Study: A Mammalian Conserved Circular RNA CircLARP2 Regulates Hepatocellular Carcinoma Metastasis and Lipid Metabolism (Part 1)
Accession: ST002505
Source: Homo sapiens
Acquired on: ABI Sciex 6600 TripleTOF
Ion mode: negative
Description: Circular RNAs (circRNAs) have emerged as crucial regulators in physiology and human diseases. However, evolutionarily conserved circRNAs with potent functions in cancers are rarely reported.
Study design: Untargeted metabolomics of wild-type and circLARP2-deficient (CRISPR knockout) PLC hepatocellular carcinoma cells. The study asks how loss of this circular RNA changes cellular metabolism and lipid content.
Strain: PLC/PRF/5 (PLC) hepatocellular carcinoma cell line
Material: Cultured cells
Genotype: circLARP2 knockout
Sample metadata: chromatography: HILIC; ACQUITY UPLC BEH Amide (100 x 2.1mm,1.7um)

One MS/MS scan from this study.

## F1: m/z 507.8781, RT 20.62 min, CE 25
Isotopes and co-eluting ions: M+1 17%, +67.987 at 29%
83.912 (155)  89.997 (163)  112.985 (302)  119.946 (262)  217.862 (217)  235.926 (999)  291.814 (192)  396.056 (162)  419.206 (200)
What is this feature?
Likely inorganic or metal-containing ion.
